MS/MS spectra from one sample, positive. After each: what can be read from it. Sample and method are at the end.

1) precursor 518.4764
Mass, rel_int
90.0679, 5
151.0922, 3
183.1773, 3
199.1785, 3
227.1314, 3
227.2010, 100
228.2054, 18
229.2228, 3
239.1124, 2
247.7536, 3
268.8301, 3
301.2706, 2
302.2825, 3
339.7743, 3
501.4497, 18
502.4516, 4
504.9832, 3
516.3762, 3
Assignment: Neutral losses: NH3 to 501.4497. Ranked ion formulas (unconfirmed): C30H64NO5+ 0.42. Retention 8.7 min.

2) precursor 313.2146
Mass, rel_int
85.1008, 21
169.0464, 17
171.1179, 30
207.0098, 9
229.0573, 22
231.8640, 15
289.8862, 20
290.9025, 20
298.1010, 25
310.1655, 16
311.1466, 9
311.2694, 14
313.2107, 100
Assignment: Ion formula probably C19H30NaO2+. Another ion of the same compound would help confirm this. Retention 8.7 min.

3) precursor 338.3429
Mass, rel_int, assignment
93.0713, 4, 
95.0856, 5, C7H11+
97.1023, 4, C7H13+
100.0742, 3, C5H10NO+
109.1018, 4, C8H13+
111.0817, 3, C7H11O+
111.1169, 3, C8H15+
114.0935, 4, 
121.1007, 4, C9H13+
125.0964, 4, C8H13O+
128.1075, 5, C7H14NO+
163.1502, 5, 
282.2793, 4, C18H36NO+ (C4H8 lost)
303.3062, 4, C22H39+ (H2O + NH3 lost)
304.3066, 3, 
321.3159, 12, C22H41O+ (NH3 lost)
322.3182, 4, 
338.3437, 100, C22H44NO+ (precursor)
Assignment: Tentatively the lipid FA 22:1 amide (C22H43NO, [M+H]+). Retention 8.7 min.

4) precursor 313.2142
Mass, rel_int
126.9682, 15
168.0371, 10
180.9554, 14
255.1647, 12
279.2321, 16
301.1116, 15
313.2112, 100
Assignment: Ion formula C19H30NaO2+; adduct and structure open. Another ion of the same compound would help confirm this. Retention 8.7 min.

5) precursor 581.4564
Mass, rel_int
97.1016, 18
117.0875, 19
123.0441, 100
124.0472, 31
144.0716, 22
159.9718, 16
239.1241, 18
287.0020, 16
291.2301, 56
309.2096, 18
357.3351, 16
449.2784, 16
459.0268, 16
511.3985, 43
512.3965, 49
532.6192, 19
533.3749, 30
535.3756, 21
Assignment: The ion at 291.2301 would be the monomer if this is a proton-bound dimer. Low-mass fragments fit 97.1016 C7H13+. Retention 8.8 min.

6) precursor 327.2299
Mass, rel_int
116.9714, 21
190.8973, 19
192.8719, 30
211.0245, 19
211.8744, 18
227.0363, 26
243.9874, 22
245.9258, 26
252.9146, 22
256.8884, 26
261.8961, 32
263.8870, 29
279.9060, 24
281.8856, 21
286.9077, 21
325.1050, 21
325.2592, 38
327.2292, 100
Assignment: Ion formula probably C20H32NaO2+. Another ion of the same compound would help confirm this. Some main peaks are unassigned, so the spectrum may be mixed. Retention 8.9 min.

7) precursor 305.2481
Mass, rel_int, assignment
79.0499, 8, 
85.0993, 13, 
99.1147, 15, 
113.0634, 12, 
123.0434, 100, C7H7O2+ (C13H26 lost)
124.0482, 16, 
127.1495, 10, 
141.0570, 9, 
162.1239, 7, 
168.0394, 9, 
181.9487, 8, 
182.8911, 7, 
183.2085, 9, 
191.1611, 11, 
205.9923, 7, 
234.8944, 12, 
264.8966, 8, 
281.9090, 9, 
Assignment: Ion C20H33O2+, likely [M+H]+ of C20H32O2; structure open. Retention 8.9 min.
Ranked candidates for C20H32O2 [M+H]+: 11-methyldodecyl benzoate, CC(C)CCCCCCCCCCOC(=O)c1ccccc1 0.20 | tridecyl benzoate, CCCCCCCCCCCCCOC(=O)c1ccccc1 0.19 | [(2R)-tridecan-2-yl] benzoate, CCCCCCCCCCCC(C)OC(=O)c1ccccc1 0.05 | something else 0.56

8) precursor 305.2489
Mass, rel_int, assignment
79.0589, 6, 
85.1020, 23, C6H13+
99.1154, 6, C7H15+
99.1300, 9, 
113.1354, 10, 
123.0444, 100, C7H7O2+ (C13H26 lost)
124.0454, 15, 
124.0616, 5, 
141.0572, 6, 
168.0345, 5, 
216.8929, 5, 
238.0803, 6, 
252.9149, 5, 
262.8882, 5, 
264.8873, 6, 
283.9023, 6, 
283.9290, 5, 
291.2312, 6, C19H31O2+ (CH2 lost)
Assignment: Ion C20H33O2+, likely [M+H]+ of C20H32O2; structure open. Retention 8.9 min.
Ranked candidates for C20H32O2 [M+H]+: 11-methyldodecyl benzoate, CC(C)CCCCCCCCCCOC(=O)c1ccccc1 0.20 | tridecyl benzoate, CCCCCCCCCCCCCOC(=O)c1ccccc1 0.15 | [(2R)-tridecan-2-yl] benzoate, CCCCCCCCCCCC(C)OC(=O)c1ccccc1 0.09 | something else 0.56

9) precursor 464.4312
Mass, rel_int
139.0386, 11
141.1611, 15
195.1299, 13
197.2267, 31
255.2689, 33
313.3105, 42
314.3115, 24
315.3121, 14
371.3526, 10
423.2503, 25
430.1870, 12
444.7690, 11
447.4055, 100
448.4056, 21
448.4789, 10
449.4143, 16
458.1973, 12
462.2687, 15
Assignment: Ion formula C26H58NO5+; adduct and structure open. A better scan would help confirm this. Some main peaks are unassigned, so the spectrum may be mixed. Retention 8.9 min.

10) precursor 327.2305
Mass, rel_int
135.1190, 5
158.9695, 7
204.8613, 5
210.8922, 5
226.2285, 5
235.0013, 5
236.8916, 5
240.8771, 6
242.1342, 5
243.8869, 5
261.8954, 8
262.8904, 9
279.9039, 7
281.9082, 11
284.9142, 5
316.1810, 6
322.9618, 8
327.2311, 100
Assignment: Ion formula probably C20H32NaO2+. Another ion of the same compound would help confirm this. Retention 8.9 min.

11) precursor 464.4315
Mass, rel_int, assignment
82.9901, 12, 
95.0905, 9, 
99.1162, 8, C7H15+
111.1166, 7, C8H15+
117.0908, 20, C6H13O2+
175.1334, 19, C9H19O3+
185.1702, 9, 
197.2278, 19, C14H29+
255.2692, 33, C17H35O+
310.2596, 8, 
313.3083, 26, 
314.3129, 11, 
324.8617, 9, 
423.2540, 14, 
447.4048, 100, C26H55O5+ (NH3 lost)
448.4074, 29, 
449.4161, 12, 
462.4197, 10, 
Assignment: Ion C26H58NO5+, likely [M+NH4]+ of C26H54O5; structure open. Retention 8.9 min.
Ranked candidates for C26H54O5 [M+NH4]+: CCCCCCCCCCCCCCOCC(C)OCC(C)OCC(C)OCC(C)O (in silico) 0.19 | something else 0.81

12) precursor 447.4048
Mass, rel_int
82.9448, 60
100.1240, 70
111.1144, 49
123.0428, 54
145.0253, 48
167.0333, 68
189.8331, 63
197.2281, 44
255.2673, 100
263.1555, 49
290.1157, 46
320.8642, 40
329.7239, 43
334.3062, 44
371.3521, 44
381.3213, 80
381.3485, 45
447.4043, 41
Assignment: Ion formula probably C26H55O5+. A better scan would help confirm this. Retention 9.0 min.

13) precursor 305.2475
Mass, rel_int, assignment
79.0545, 11, C6H7+
85.1045, 22, 
90.9131, 5, 
99.1180, 9, C7H15+
104.0123, 7, 
113.1311, 9, C8H17+ (C12H16O2 lost)
123.0441, 100, C7H7O2+ (C13H26 lost)
124.0535, 6, 
127.1495, 8, 
163.9083, 7, 
183.2328, 9, 
195.1758, 11, C13H23O+ (C7H10O lost)
222.8719, 12, 
237.8838, 8, 
238.9059, 7, 
266.1438, 7, 
281.8957, 7, 
303.0946, 7, 
Assignment: Ion C20H33O2+, likely [M+H]+ of C20H32O2; structure open. Retention 9.0 min.
Ranked candidates for C20H32O2 [M+H]+: 11-methyldodecyl benzoate, CC(C)CCCCCCCCCCOC(=O)c1ccccc1 0.20 | tridecyl benzoate, CCCCCCCCCCCCCOC(=O)c1ccccc1 0.14 | [(2R)-tridecan-2-yl] benzoate, CCCCCCCCCCCC(C)OC(=O)c1ccccc1 0.07 | something else 0.59

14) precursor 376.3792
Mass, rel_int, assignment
85.1014, 35, C6H13+
97.1002, 15, C7H13+
99.1168, 29, C7H15+
113.1327, 13, C8H17+
127.1482, 24, C9H19+
141.1636, 44, C10H21+
153.1614, 12, 
155.1801, 29, C11H23+
169.1937, 16, C12H25+
183.2110, 14, C13H27+ (C9H23NO3 lost)
225.2572, 61, 
226.2584, 12, 
283.2997, 89, C19H39O+ (C3H11NO2 lost)
283.3352, 12, C20H43+ (C2H7NO3 lost)
284.3016, 31, 
341.3370, 16, 
359.3521, 100, C22H47O3+ (NH3 lost)
360.3559, 25, 
Assignment: Ion formula probably C22H50NO3+. Retention 9.0 min.

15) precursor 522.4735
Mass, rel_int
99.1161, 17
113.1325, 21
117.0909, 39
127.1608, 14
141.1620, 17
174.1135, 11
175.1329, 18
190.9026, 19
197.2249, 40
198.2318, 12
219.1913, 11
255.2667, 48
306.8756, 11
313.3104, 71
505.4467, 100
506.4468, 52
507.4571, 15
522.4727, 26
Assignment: Neutral losses: NH3 to 505.4467. Low-mass fragments fit 113.1325 C8H17+, 99.1161 C7H15+. Retention 9.2 min.

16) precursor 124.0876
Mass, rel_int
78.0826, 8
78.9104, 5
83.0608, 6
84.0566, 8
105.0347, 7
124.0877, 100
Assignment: Ion formula probably C6H10N3+. A better scan would help confirm this. Retention 9.2 min.

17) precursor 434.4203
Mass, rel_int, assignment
85.1015, 20, C6H13+
99.0804, 15, C6H11O+
99.1159, 24, C7H15+
117.0903, 40, C6H13O2+
117.1176, 13, 
125.1306, 15, 
139.1513, 12, 
169.1928, 18, 
175.1331, 21, C9H19O3+
183.2118, 12, C13H27+
225.2592, 18, C16H33+
283.3024, 30, 
284.3013, 24, 
341.3428, 45, C22H45O2+ (C3H11NO2 lost)
359.3767, 13, 
360.3704, 16, 
417.3956, 100, C25H53O4+ (NH3 lost)
418.3978, 29, 
Assignment: [M+NH4]+ of C25H52O4; a weak lead is 1-[1-(1-hexadecoxypropan-2-yloxy)propan-2-yloxy]propan-2-ol, CCCCCCCCCCCCCCCCOCC(C)OCC(C)OCC(C)O or something close to it. A better scan would help confirm this. Retention 9.2 min.
Ranked candidates for C25H52O4 [M+NH4]+: 1-[1-(1-hexadecoxypropan-2-yloxy)propan-2-yloxy]propan-2-ol, CCCCCCCCCCCCCCCCOCC(C)OCC(C)OCC(C)O 0.37 | 2-[2-(2-hexadecoxypropoxy)propoxy]propan-1-ol, CCCCCCCCCCCCCCCCOC(C)COC(C)COC(C)CO 0.07 | something else 0.56

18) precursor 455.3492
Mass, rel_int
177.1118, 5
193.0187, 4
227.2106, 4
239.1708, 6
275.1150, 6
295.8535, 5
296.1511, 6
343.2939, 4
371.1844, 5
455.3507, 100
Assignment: Ion formula C25H52KO4+; adduct and structure open. Another ion of the same compound would help confirm this. Retention 9.3 min.

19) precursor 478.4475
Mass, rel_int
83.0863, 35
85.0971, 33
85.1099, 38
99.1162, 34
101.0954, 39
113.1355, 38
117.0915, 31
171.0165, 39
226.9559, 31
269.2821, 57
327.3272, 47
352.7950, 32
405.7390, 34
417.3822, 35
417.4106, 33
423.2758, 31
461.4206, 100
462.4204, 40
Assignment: Neutral losses: NH3 to 461.4206. Low-mass fragments fit 99.1162 C7H15+, 83.0863 C6H11+. Retention 9.3 min.

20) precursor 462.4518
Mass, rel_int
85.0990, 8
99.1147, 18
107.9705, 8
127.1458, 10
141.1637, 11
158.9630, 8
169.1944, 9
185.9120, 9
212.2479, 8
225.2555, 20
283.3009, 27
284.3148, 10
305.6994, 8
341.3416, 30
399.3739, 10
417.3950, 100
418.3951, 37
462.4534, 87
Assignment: Neutral losses: C2H7N to 417.3950. Low-mass fragments fit 169.1944 C12H25+, 141.1637 C10H21+. Retention 9.3 min.

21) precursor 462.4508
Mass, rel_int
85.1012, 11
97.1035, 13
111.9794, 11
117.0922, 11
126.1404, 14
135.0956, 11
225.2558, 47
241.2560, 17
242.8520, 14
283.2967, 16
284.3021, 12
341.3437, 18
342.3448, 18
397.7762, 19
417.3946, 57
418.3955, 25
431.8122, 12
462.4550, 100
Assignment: Neutral losses: C2H7N to 417.3946. Low-mass fragments fit 117.0922 C6H13O2+, 85.1012 C6H13+. Retention 9.3 min.

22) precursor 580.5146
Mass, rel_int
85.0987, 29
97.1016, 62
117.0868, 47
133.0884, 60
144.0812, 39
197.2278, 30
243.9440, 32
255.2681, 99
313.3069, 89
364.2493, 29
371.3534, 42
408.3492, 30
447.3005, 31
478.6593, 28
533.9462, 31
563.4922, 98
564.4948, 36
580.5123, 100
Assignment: Low-mass fragments fit 144.0812 C10H10N+, 97.1016 C7H13+. Retention 9.4 min.

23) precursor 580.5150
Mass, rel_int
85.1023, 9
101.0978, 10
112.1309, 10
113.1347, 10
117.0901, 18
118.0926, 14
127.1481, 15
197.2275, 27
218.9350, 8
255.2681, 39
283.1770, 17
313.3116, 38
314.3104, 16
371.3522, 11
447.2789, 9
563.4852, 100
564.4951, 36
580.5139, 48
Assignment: Neutral losses: NH3 to 563.4852. Low-mass fragments fit 127.1481 C9H19+, 85.1023 C6H13+. Retention 9.4 min.

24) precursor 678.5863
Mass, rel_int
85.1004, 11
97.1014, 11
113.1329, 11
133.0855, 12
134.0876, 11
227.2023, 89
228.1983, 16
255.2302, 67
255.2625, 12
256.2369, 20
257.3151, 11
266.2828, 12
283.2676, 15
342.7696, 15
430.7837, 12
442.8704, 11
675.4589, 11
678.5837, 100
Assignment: Low-mass fragments fit 113.1329 C8H17+, 97.1014 C7H13+, 85.1004 C6H13+. Retention 9.5 min.

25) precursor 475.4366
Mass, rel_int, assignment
85.1010, 28, C6H13+
97.1012, 14, C7H13+
99.1172, 18, C7H15+
101.0958, 25, C6H13O+
111.1175, 17, C8H15+
113.1322, 21, C8H17+
117.0922, 61, C6H13O2+
127.1498, 26, 
139.1478, 12, C10H19+
141.1637, 20, C10H21+
155.1817, 22, 
175.1340, 25, C9H19O3+
225.2579, 61, C16H33+
283.3000, 100, C19H39O+ (C9H20O4 lost)
284.2993, 25, 
341.3412, 75, C22H45O2+ (C6H14O3 lost)
342.3416, 20, 
475.4359, 93, C28H59O5+ (precursor)
Assignment: Ion formula probably C28H59O5+. Retention 9.5 min.
Ranked candidates for C28H58O5 [M+H]+: 2-[2-[2-(2-hexadecoxypropoxy)propoxy]propoxy]propan-1-ol, CCCCCCCCCCCCCCCCOC(C)COC(C)COC(C)COC(C)CO 0.29 | CCCCCCCCCCCCCCCCOCC(C)OCC(C)OCC(C)OCC(C)O 0.07 | CCCCCCCCCCC(CCCCC)OC(C)COC(C)COC(C)COC(C)CO 0.06 | 1-[2-[2-[2-(2-octoxypropoxy)propoxy]propoxy]propoxy]octane, CCCCCCCCOCC(C)OCC(C)OCC(C)OCC(C)OCCCCCCCC 0.04 | CCCCCCCCCCOC(C)COC(C)COC(C)COC(C)COCCCCCC 0.04 | something else 0.50

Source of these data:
Study organism: Homo sapiens
Mass spectrometer: maXis
Run details: material: personal beauty product; method: UPLC-Q-TOF maXis positive mode
Dataset: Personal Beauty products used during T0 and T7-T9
